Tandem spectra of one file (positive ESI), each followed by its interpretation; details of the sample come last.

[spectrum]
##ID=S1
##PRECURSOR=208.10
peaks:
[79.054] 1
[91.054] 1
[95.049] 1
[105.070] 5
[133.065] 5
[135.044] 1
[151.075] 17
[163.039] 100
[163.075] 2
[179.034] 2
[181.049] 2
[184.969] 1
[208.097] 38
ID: No formula scored well. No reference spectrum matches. It comes off at 100 s.

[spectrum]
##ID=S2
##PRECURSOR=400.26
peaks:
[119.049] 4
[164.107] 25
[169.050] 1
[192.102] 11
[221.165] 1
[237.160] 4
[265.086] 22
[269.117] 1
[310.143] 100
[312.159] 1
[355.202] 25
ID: By mass alone: 164.107 C10H14NO+. No formula scored well. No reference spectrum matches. It comes off at 100 s.

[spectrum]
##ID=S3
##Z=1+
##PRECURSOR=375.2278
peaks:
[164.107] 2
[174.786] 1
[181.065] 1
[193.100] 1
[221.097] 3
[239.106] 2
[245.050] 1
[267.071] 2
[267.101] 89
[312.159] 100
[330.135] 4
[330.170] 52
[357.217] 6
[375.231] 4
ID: No formula scored well. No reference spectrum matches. It comes off at 100 s.

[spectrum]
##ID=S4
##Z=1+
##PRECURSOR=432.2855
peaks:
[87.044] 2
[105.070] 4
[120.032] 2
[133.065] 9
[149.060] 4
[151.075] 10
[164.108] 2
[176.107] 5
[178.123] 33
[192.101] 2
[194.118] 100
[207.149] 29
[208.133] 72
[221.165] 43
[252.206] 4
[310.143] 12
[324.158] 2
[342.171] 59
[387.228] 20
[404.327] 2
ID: No formula scored well. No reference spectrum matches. It comes off at 101 s.

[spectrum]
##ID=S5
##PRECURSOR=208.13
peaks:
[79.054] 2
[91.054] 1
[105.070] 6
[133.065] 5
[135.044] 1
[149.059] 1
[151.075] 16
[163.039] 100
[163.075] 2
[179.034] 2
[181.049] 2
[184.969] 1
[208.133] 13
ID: No formula scored well. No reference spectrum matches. It comes off at 102 s.

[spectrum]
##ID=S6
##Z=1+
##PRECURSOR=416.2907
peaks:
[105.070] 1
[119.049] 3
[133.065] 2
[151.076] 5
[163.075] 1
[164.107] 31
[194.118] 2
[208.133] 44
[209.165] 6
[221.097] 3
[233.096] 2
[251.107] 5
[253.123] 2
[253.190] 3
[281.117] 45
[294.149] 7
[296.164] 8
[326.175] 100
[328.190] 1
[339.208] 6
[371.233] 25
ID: By mass alone: 164.107 C10H14NO+. No formula scored well. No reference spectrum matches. It comes off at 103 s.

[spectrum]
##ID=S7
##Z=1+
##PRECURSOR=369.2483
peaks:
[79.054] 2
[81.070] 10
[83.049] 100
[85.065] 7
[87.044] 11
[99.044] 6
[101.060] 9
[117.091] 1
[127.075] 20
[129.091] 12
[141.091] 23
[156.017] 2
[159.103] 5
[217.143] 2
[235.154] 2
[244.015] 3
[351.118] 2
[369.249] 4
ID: By mass alone: 141.091 C8H13O2+, 129.091 C7H13O2+, 127.075 C7H11O2+, 101.060 C5H9O2+, 99.044 C5H7O2+, 87.044 C4H7O2+, 85.065 C5H9O+, 83.049 C5H7O+, 81.070 C6H9+. No formula scored well. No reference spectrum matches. It comes off at 103 s.

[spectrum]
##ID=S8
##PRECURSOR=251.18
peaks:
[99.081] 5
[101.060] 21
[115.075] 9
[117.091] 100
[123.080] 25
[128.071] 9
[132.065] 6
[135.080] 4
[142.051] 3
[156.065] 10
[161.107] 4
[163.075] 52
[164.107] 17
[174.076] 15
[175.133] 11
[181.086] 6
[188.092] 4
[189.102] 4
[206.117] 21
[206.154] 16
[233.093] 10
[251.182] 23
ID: By mass alone: 117.091 C6H13O2+. No formula scored well. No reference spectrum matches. It comes off at 104 s.

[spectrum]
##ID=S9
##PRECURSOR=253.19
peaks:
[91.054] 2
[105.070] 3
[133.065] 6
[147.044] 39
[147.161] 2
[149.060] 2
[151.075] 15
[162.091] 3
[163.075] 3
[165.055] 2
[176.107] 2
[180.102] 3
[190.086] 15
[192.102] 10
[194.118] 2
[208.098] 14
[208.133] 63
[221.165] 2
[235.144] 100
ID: By mass alone: 151.075 C9H11O2+. No formula scored well. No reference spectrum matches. It comes off at 104 s.

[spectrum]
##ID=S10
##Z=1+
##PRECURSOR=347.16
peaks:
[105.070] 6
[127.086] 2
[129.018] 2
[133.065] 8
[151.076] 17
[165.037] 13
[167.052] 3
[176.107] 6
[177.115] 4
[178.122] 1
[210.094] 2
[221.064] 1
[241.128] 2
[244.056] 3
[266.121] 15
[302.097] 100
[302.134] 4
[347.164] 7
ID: By mass alone: 151.076 C9H11O2+, 105.070 C8H9+. No formula scored well. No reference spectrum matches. It comes off at 104 s.

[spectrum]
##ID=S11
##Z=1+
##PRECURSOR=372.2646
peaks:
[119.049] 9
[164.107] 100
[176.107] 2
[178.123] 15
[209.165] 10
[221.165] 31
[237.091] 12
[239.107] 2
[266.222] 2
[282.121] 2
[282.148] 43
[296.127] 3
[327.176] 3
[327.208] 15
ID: By mass alone: 164.107 C10H14NO+. No formula scored well. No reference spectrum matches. It comes off at 105 s.

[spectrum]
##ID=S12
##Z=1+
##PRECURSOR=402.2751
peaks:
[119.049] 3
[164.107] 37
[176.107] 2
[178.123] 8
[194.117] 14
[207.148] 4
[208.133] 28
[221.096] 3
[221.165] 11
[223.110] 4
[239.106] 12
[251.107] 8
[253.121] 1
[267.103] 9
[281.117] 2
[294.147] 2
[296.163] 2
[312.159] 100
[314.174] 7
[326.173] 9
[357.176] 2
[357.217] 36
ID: By mass alone: 164.107 C10H14NO+. No formula scored well. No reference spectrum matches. It comes off at 105 s.

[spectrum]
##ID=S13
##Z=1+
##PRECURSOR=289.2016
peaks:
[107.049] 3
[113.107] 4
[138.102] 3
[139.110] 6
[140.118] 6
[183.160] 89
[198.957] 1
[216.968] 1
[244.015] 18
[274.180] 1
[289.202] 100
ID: By mass alone: 140.118 C7H14N3+. No formula scored well. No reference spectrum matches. It comes off at 105 s.

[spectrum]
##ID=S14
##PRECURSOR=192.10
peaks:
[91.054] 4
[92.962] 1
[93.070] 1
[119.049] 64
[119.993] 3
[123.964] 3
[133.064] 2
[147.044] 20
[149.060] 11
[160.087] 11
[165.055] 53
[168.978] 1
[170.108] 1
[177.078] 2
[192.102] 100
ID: By mass alone: 160.087 C9H10N3+, 91.054 C7H7+. No formula scored well. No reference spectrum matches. It comes off at 106 s.

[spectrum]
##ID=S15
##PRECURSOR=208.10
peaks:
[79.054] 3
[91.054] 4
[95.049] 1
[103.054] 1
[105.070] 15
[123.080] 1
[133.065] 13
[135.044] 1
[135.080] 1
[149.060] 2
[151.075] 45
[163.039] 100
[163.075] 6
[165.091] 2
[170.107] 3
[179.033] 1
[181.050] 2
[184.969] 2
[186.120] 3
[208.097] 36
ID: No formula scored well. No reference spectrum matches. It comes off at 106 s.

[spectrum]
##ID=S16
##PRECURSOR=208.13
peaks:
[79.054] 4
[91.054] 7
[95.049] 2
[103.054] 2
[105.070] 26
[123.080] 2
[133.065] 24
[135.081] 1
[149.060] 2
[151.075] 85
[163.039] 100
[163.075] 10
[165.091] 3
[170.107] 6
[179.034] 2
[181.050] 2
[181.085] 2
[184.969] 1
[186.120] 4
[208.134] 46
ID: No formula scored well. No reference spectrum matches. It comes off at 108 s.

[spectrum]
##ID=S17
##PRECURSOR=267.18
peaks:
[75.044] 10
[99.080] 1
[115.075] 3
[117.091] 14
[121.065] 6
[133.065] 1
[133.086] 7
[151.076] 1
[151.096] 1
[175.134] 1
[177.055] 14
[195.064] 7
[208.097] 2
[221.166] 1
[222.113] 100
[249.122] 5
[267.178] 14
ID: By mass alone: 133.086 C6H13O3+, 117.091 C6H13O2+, 75.044 C3H7O2+. No formula scored well. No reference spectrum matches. It comes off at 108 s.

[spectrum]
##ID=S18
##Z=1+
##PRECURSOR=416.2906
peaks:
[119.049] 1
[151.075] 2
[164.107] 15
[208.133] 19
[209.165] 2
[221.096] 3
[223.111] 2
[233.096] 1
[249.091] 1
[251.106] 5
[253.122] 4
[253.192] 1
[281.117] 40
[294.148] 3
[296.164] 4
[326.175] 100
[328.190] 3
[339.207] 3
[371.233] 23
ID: By mass alone: 164.107 C10H14NO+. No formula scored well. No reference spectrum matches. It comes off at 109 s.

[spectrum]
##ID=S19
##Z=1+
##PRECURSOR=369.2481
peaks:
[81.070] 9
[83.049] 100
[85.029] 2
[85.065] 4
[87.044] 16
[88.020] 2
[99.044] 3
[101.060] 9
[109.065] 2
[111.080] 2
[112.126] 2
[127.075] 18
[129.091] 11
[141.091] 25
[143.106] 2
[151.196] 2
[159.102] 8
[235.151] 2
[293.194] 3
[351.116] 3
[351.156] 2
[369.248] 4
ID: By mass alone: 159.102 C8H15O3+, 141.091 C8H13O2+, 129.091 C7H13O2+, 127.075 C7H11O2+, 101.060 C5H9O2+, 87.044 C4H7O2+, 83.049 C5H7O+, 81.070 C6H9+. No formula scored well. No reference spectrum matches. It comes off at 109 s.

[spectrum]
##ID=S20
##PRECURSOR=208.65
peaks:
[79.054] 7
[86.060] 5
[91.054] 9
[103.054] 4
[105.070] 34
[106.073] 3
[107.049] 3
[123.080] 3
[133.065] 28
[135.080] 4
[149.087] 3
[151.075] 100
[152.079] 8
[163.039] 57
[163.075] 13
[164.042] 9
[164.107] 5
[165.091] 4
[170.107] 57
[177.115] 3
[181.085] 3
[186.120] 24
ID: No formula scored well. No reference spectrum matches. It comes off at 109 s.

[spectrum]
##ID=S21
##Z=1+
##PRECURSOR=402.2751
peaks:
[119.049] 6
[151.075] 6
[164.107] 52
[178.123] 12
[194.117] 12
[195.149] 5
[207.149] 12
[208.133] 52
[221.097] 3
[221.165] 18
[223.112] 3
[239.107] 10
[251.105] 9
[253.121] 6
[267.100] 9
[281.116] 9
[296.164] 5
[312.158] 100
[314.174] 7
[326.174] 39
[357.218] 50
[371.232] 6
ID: By mass alone: 164.107 C10H14NO+, 151.075 C9H11O2+. No formula scored well. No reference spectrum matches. It comes off at 111 s.

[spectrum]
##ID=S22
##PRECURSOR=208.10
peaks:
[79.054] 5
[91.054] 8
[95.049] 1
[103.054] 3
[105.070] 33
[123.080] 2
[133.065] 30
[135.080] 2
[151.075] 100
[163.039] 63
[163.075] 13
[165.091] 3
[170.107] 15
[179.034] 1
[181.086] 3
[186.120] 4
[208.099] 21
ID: No formula scored well. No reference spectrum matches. It comes off at 112 s.

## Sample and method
Source given for the study: environmental samples
Mass spectrometer: Q Exactive
Study design: Coral reef dissolved organic matter was extracted from incubation experiments in Hawaii and analysed by untargeted LC-MS/MS. The design likely compares incubations with different benthic organisms and water sources.
Preparation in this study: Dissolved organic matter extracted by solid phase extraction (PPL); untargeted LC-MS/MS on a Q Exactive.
Sample: material: coral reef dissolved organic matter (PPL extract); setting: coral reef incubation experiment; extract: solid phase extraction PPL
Title: Coral reef DOM - REACTOME Hawaii 2017
Keywords: Coral, Incubation, Marine DOM
Repository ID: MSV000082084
